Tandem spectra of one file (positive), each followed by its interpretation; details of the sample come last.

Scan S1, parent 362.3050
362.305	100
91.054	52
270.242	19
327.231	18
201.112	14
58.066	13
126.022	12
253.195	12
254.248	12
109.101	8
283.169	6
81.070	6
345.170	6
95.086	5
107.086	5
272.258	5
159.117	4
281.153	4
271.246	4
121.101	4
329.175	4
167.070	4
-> Tentative composition C23H40NO2+. Estimated probability 0.79. Retention 3.5 min.
Peaks: 58.066: C3H8N+ | 81.070: C6H9+ | 91.054: C7H7+ | 95.086: C7H11+ | 107.086: C8H11+ | 109.101: C8H13+ | 121.101: C9H13+ | 159.117: C12H15+ | 254.248: C16H32NO+ (C7H8O lost) | 270.242: C16H32NO2+ (C7H8 lost) | 272.258: C16H34NO2+ (C7H6 lost) | 362.305: C23H40NO2+ precursor

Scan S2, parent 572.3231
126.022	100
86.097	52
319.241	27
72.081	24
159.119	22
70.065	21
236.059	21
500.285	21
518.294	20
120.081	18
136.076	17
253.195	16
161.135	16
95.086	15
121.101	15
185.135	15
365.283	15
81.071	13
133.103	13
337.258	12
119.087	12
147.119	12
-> C29H50NO8S+; most likely C29H49NO8S as [M+H]+. No structure assigned. Likely class: Steroids and steroid derivatives. Estimated probability 0.73. Retention 3.5 min.
Peaks: 70.065: C4H8N+ | 72.081: C4H10N+ | 81.071: C6H9+ | 86.097: C5H12N+ | 95.086: C7H11+ | 119.087: C9H11+ | 120.081: C8H10N+ | 121.101: C9H13+ | 126.022: C2H8NO3S+ | 136.076: C8H10NO+ | 185.135: C11H21S+ | 236.059: C8H14NO5S+ | 253.195: C19H25+ | 365.283: C26H37O+ | 500.285: C29H42NO4S+ (H8O4 lost) | 518.294: C29H44NO5S+ (3 H2O lost)

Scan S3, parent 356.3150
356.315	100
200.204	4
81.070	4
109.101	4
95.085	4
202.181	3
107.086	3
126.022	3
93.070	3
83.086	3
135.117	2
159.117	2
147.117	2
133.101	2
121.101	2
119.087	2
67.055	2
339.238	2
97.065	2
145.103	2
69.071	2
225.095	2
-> Tentative composition C21H42NO3+. Estimated probability 0.61. Retention 3.5 min.
Peaks: 67.055: C5H7+ | 69.071: C5H9+ | 81.070: C6H9+ | 83.086: C6H11+ | 93.070: C7H9+ | 95.085: C7H11+ | 97.065: C6H9O+ | 107.086: C8H11+ | 109.101: C8H13+ | 119.087: C9H11+ | 121.101: C9H13+ | 133.101: C10H13+ | 135.117: C10H15+ | 147.117: C11H15+ | 159.117: C12H15+ (C9H27NO3 lost) | 202.181: C11H24NO2+ (C10H18O lost) | 356.315: C21H42NO3+ precursor

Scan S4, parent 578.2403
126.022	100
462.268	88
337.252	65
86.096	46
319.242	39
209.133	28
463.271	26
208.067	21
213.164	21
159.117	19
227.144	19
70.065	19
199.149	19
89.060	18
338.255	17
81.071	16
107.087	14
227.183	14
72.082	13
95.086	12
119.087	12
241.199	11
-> [M+H-H2O]+ of C26H45NO10S2; a weak lead is 3-Sulfocholyltaurine, CC(CCC(=O)NCCS(=O)(=O)O)C1CCC2C3C(O)CC4CC(OS(=O)(=O)O)CCC4(C)C3CC(O)C12C or something close to it. Likely class: Steroids and steroid derivatives. Estimated probability 0.52. Retention 3.5 min.
Possible structures (probability): 3-Sulfocholyltaurine, CC(CCC(=O)NCCS(=O)(=O)O)C1CCC2C3C(O)CC4CC(OS(=O)(=O)O)CCC4(C)C3CC(O)C12C as [M+H-H2O]+ (20%) | CC(CCC(=O)NCCS(=O)(=O)O)C1CCC2C3C(OS(=O)(=O)O)CC4CC(O)CCC4(C)C3CC(O)C12C as [M+H-H2O]+ (7%) | CC(CCC(=O)NCCS(=O)(=O)O)C1CCC2C3C(O)C=C4CC(OS(=O)(=O)O)CCC4(C)C3CCC12C as [M+H]+ (6%) | none of these (67%)
Peaks: 70.065: C4H8N+ | 72.082: C4H10N+ | 81.071: C6H9+ | 86.096: C5H12N+ | 89.060: C4H9O2+ | 95.086: C7H11+ | 126.022: C2H8NO3S+ | 159.117: C12H15+ | 199.149: C15H19+ | 209.133: C16H17+ | 213.164: C16H21+ | 227.144: C16H19O+ | 227.183: C14H27S+ | 241.199: C15H29S+ | 319.242: C24H31+ | 337.252: C24H33O+

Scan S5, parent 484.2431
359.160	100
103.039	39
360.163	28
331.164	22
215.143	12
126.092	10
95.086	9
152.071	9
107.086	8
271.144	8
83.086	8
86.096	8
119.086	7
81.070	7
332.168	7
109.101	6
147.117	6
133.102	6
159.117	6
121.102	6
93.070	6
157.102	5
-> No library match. Formula: undetermined. Small ions: 159.117 C12H15+, 157.102 C12H13+, 147.117 C11H15+, 133.102 C10H13+, 121.102 C9H13+, 119.086 C9H11+, 109.101 C8H13+, 107.086 C8H11+, 103.039 C4H7O3+, 95.086 C7H11+, 93.070 C7H9+, 86.096 C5H12N+, 83.086 C6H11+, 81.070 C6H9+. Retention 3.5 min.

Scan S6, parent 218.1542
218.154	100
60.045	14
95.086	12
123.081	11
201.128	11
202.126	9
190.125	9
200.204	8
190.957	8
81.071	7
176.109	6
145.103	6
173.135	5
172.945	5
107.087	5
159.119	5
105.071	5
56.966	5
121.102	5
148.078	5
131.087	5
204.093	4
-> Tentative composition C14H20NO+. Retention 3.5 min.

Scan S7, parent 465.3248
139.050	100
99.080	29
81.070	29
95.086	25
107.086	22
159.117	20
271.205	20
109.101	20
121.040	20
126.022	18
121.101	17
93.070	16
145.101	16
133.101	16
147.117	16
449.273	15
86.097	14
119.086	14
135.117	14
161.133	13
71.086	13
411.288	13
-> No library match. Formula: undetermined. Small ions: 161.133 C12H17+, 159.117 C12H15+, 147.117 C11H15+, 145.101 C11H13+, 135.117 C10H15+, 133.101 C10H13+, 121.101 C9H13+, 119.086 C9H11+, 109.101 C8H13+, 107.086 C8H11+, 95.086 C7H11+, 93.070 C7H9+, 86.097 C5H12N+, 81.070 C6H9+, 71.086 C5H11+. Retention 3.6 min.

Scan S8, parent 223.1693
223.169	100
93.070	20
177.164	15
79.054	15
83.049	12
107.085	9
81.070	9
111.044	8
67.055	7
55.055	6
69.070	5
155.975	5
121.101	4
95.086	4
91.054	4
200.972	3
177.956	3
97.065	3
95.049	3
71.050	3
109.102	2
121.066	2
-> C14H23O2+; most likely C14H22O2 as [M+H]+. No structure assigned. Estimated probability 0.73. Retention 3.6 min.
Peaks: 55.055: C4H7+ (C10H16O2 lost) | 67.055: C5H7+ (C9H16O2 lost) | 69.070: C5H9+ (C9H14O2 lost) | 71.050: C4H7O+ (C10H16O lost) | 79.054: C6H7+ (C8H16O2 lost) | 81.070: C6H9+ (C8H14O2 lost) | 83.049: C5H7O+ (C9H16O lost) | 91.054: C7H7+ (C7H16O2 lost) | 93.070: C7H9+ (C7H14O2 lost) | 95.049: C6H7O+ (C8H16O lost) | 95.086: C7H11+ (C7H12O2 lost) | 97.065: C6H9O+ (C8H14O lost) | 107.085: C8H11+ (C6H12O2 lost) | 109.102: C8H13+ (C6H10O2 lost) | 111.044: C6H7O2+ (C8H16 lost) | 121.101: C9H13+ (C5H10O2 lost) | 177.164: C13H21+ (CH2O2 lost) | 223.169: C14H23O2+ precursor

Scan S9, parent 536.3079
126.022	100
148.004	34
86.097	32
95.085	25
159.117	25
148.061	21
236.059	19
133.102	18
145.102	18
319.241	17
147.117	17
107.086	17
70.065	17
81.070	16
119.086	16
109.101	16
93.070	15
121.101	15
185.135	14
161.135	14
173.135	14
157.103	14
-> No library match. Formula: undetermined. Small ions: 159.117 C12H15+, 147.117 C11H15+, 145.102 C11H13+, 133.102 C10H13+, 121.101 C9H13+, 119.086 C9H11+, 109.101 C8H13+, 107.086 C8H11+, 95.085 C7H11+, 93.070 C7H9+, 86.097 C5H12N+, 81.070 C6H9+, 70.065 C4H8N+. Retention 3.6 min.

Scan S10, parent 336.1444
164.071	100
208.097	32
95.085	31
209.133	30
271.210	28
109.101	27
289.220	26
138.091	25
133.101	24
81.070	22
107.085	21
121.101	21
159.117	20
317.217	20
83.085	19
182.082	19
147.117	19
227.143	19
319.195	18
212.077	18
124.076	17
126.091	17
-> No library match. Ranked ion formulas (unconfirmed): C17H22NO6+, score 0.38. Small ions: 159.117 C12H15+, 147.117 C11H15+, 133.101 C10H13+, 121.101 C9H13+, 109.101 C8H13+, 107.085 C8H11+, 95.085 C7H11+, 83.085 C6H11+, 81.070 C6H9+. Retention 3.6 min.

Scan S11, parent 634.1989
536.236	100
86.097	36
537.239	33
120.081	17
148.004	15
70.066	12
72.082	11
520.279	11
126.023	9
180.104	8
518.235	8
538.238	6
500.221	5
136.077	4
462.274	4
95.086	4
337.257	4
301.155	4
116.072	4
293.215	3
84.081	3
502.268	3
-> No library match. Formula: undetermined. Small ions: 120.081 C8H10N+, 86.097 C5H12N+, 72.082 C4H10N+, 70.066 C4H8N+. Retention 3.6 min.

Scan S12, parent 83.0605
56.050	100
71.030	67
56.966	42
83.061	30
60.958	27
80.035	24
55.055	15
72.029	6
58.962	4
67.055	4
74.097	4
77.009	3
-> Ion formula C4H7N2+; adduct and structure open. This scan alone may not settle the call. Retention 3.6 min.

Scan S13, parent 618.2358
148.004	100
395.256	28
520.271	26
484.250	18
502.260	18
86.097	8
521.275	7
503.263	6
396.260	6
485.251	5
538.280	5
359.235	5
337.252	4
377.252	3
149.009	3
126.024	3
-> [M+Na]+ of C26H45NO10S2; a weak lead is 3-Sulfocholyltaurine, CC(CCC(=O)NCCS(=O)(=O)O)C1CCC2C3C(O)CC4CC(OS(=O)(=O)O)CCC4(C)C3CC(O)C12C or something close to it. Likely class: Steroids and steroid derivatives. Estimated probability 0.52. Retention 3.6 min.
Possible structures for C26H45NO10S2 [M+Na]+ (probability): 3-Sulfocholyltaurine, CC(CCC(=O)NCCS(=O)(=O)O)C1CCC2C3C(O)CC4CC(OS(=O)(=O)O)CCC4(C)C3CC(O)C12C (14%) | CC(CCC(=O)NCCS(=O)(=O)O)C1CCC2C3C(OS(=O)(=O)O)CC4CC(O)CCC4(C)C3CC(O)C12C (9%) | CC(CCC(=O)NCCS(=O)(=O)O)C1CCC2C3C(OS(=O)(=O)O)C(O)C4CC(O)CCC4(C)C3CCC12C (7%) | none of these (70%)
Peaks: 86.097: C5H12N+ | 520.271: C26H43NNaO6S+ (H2O4S lost) | 538.280: C26H45NNaO7S+ (SO3 lost)

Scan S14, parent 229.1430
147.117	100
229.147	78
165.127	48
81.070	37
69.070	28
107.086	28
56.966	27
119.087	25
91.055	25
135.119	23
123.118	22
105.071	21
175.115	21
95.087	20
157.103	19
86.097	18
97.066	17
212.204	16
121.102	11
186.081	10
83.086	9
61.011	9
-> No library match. Formula: undetermined. Precursor loses CH2O2 + H2O to 165.127. Small ions: 121.102 C9H13+, 107.086 C8H11+, 97.066 C6H9O+, 95.087 C7H11+, 86.097 C5H12N+, 83.086 C6H11+, 81.070 C6H9+, 69.070 C5H9+. Retention 3.6 min.

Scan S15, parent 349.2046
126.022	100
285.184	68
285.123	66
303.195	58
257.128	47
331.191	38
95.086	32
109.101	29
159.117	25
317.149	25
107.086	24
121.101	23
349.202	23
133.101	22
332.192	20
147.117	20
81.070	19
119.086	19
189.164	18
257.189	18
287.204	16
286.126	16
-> Tentative composition C20H29O5+. Estimated probability 0.79. Retention 3.6 min.
Peaks: 81.070: C6H9+ | 95.086: C7H11+ | 107.086: C8H11+ | 109.101: C8H13+ | 119.086: C9H11+ | 121.101: C9H13+ | 133.101: C10H13+ | 147.117: C11H15+ | 159.117: C12H15+ (C8H14O5 lost) | 189.164: C14H21+ (C6H8O5 lost) | 257.189: C18H25O+ (C2H4O4 lost) | 285.184: C19H25O2+ (CH2O2 + H2O lost) | 303.195: C19H27O3+ (CH2O2 lost) | 331.191: C20H27O4+ (H2O lost) | 349.202: C20H29O5+ precursor

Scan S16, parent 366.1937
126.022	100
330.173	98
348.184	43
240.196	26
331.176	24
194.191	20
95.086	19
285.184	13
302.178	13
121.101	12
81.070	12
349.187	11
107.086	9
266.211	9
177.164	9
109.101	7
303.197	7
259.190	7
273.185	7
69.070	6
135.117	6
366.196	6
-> C16H32NO6S+; most likely C16H31NO6S as [M+H]+. No structure assigned. This scan alone may not settle the call. Estimated probability 0.90. Retention 3.6 min.
Possible structures for C16H31NO6S [M+H]+ (probability): O=C(O)CCCCCCCCCCCCC(=O)NCCS(=O)(=O)O (in silico) (14%) | none of these (86%)
Peaks: 69.070: C5H9+ | 81.070: C6H9+ | 95.086: C7H11+ | 107.086: C8H11+ | 109.101: C8H13+ | 121.101: C9H13+ | 126.022: C2H8NO3S+ | 135.117: C10H15+ | 177.164: C13H21+ (C3H11NO6S lost) | 194.191: C13H24N+ (C3H8O6S lost) | 240.196: C14H26NO2+ (C2H6O4S lost) | 259.190: C14H27O4+ (C2H5NO2S lost) | 266.211: C16H28NO2+ (H4O4S lost) | 302.178: C15H28NO3S+ (CH2O2 + H2O lost) | 330.173: C16H28NO4S+ (2 H2O lost) | 348.184: C16H30NO5S+ (H2O lost) | 366.196: C16H32NO6S+ precursor

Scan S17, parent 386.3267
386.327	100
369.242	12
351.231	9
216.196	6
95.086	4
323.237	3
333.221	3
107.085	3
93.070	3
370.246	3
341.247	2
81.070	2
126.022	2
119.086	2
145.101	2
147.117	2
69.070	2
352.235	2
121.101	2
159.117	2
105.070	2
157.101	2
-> Tentative composition C22H44NO4+. Estimated probability 0.52. Retention 3.7 min.
Possible structures for C22H44NO4 [M]+ (probability): C[N+](C)(CCCCCCCCCC(=O)O)CCCCCCCCCC(=O)O (in silico) (12%) | none of these (88%)
Peaks: 69.070: C5H9+ | 81.070: C6H9+ | 93.070: C7H9+ | 95.086: C7H11+ | 105.070: C8H9+ | 107.085: C8H11+ | 119.086: C9H11+ | 121.101: C9H13+ | 145.101: C11H13+ | 147.117: C11H15+ | 157.101: C12H13+ | 159.117: C12H15+ | 216.196: C12H26NO2+ (C10H18O2 lost) | 386.327: C22H44NO4+ precursor

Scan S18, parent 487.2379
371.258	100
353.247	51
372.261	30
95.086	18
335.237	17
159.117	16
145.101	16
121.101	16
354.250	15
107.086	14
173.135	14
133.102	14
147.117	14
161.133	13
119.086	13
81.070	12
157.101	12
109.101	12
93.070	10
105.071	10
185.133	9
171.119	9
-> Tentative composition C24H39O8S+. Retention 3.7 min.

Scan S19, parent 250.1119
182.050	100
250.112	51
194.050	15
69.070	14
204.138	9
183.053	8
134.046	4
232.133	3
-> [M+H]+ of C11H15N5S; best candidate, uncertain: N-(3-methylbut-2-enyl)-2-methylsulfanyl-7H-purin-6-amine, CSc1nc(NCC=C(C)C)c2[nH]cnc2n1. Likely class: Imidazopyrimidines. Estimated probability 0.69. Retention 3.7 min.
Possible structures for C11H15N5S [M+H]+ (probability): N-(3-methylbut-2-enyl)-2-methylsulfanyl-7H-purin-6-amine, CSc1nc(NCC=C(C)C)c2[nH]cnc2n1 (69%) | none of these (31%)
Peaks: 69.070: C5H9+ (C6H7N5S lost) | 182.050: C6H8N5S+ (C5H8 lost) | 194.050: C7H8N5S+ (C4H8 lost) | 250.112: C11H16N5S+ precursor

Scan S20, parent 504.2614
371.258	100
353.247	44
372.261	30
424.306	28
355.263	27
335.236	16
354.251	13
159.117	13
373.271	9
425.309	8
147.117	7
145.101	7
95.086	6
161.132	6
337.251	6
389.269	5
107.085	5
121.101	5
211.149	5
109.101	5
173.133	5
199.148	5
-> Tentative composition C24H42NO8S+. Retention 3.7 min.

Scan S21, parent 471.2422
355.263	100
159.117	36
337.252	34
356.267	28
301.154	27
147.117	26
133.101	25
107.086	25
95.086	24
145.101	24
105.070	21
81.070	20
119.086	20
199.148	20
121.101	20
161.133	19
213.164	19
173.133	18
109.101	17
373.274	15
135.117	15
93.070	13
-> Tentative composition C24H39O7S+. Likely class: Steroids and steroid derivatives. Estimated probability 0.74. Retention 3.7 min.
Peaks: 81.070: C6H9+ | 93.070: C7H9+ | 95.086: C7H11+ | 105.070: C8H9+ | 107.086: C8H11+ | 109.101: C8H13+ | 119.086: C9H11+ | 121.101: C9H13+ | 133.101: C10H13+ | 135.117: C10H15+ | 145.101: C11H13+ | 147.117: C11H15+ | 159.117: C12H15+ | 161.133: C12H17+ | 173.133: C13H17+ | 199.148: C15H19+ | 213.164: C16H21+ | 373.274: C24H37O3+ (H2O4S lost)

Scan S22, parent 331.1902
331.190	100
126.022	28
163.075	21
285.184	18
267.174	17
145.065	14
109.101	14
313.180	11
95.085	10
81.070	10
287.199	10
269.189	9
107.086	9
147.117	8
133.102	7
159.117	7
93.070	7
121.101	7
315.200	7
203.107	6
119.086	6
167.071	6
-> Ion formula C20H27O4+; adduct and structure open. Estimated probability 0.99. Retention 3.7 min.
Peaks: 81.070: C6H9+ | 93.070: C7H9+ | 95.085: C7H11+ | 107.086: C8H11+ | 109.101: C8H13+ | 119.086: C9H11+ | 121.101: C9H13+ | 133.102: C10H13+ (C10H14O4 lost) | 145.065: C10H9O+ (C10H18O3 lost) | 147.117: C11H15+ (C9H12O4 lost) | 159.117: C12H15+ (C8H12O4 lost) | 163.075: C10H11O2+ (C10H16O2 lost) | 167.071: C9H11O3+ (C11H16O lost) | 203.107: C13H15O2+ (C7H12O2 lost) | 267.174: C19H23O+ (CH2O2 + H2O lost) | 269.189: C19H25O+ (CH2O3 lost) | 285.184: C19H25O2+ (CH2O2 lost) | 287.199: C19H27O2+ (CO2 lost) | 313.180: C20H25O3+ (H2O lost) | 331.190: C20H27O4+ precursor

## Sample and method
Source: Mus musculus
Instrument: Q-Exactive
Preparation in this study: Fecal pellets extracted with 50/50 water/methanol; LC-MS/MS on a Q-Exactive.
Treatment: room air control
Extract: 50/50 water/methanol
Material: feces
Genotype: LDLR knockout
Cage: 4
Setting: On counter
Medium: high-fat diet
Time: collection 2
Dose: 8 weeks
Latitude and longitude as deposited: 32.84 N, 117.26 W
Title: Mouse Fecal Metabolites
Tags: Mouse, Fecal, Feces
